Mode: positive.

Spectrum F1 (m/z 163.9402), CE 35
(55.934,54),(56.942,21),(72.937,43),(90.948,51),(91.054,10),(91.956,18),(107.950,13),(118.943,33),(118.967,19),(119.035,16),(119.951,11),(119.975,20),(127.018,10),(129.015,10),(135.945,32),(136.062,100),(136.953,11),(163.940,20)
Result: Reads as inorganic or metal-containing ion. RT = 211 s

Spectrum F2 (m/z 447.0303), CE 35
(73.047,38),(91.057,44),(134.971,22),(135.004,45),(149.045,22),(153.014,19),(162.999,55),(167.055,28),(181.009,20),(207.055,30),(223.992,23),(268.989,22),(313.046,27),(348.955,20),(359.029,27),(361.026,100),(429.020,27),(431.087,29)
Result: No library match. No formula scored well. Precursor loses H2O to 429.020. Low-mass fragments fit 149.045 C5H9O5+. RT = 127 s

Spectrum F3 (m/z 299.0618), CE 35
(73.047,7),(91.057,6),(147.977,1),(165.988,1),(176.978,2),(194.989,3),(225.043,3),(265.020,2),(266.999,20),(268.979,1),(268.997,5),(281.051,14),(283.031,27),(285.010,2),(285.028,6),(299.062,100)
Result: Reads as metal adduct ion. RT = 157 s

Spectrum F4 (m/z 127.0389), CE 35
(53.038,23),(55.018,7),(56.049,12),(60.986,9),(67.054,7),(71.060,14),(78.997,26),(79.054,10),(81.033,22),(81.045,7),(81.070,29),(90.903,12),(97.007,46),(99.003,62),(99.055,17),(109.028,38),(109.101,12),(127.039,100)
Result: Ion formula probably C6H7O3+. The spectrum may be mixed. RT = 229 s

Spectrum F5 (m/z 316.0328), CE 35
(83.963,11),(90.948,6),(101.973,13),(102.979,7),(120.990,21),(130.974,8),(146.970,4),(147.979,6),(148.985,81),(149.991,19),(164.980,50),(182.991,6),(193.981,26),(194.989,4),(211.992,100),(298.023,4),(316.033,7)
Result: Reads as inorganic or metal-containing ion. RT = 163 s

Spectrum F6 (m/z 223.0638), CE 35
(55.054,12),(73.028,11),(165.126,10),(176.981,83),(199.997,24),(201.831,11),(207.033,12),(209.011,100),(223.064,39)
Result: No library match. No formula scored well. Low-mass fragments fit 73.028 C3H5O2+, 55.054 C4H7+. RT = 289 s

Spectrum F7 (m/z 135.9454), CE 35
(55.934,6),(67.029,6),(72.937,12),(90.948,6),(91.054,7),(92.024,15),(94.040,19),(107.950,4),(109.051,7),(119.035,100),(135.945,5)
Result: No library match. No formula scored well. The spectrum may be mixed. RT = 118 s

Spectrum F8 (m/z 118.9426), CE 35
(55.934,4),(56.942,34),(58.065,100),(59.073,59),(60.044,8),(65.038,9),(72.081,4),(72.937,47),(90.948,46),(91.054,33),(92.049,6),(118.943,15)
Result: Likely iron adduct ion: FeCH3O3+. RT = 84 s

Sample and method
Species: Homo sapiens
Mass spectrometer: Thermo Orbitrap Fusion Lumos Tribrid
Material: pre-infusion CD19 CAR-T cells
Clinical group: leukemia
Method: reversed-phase positive mode
This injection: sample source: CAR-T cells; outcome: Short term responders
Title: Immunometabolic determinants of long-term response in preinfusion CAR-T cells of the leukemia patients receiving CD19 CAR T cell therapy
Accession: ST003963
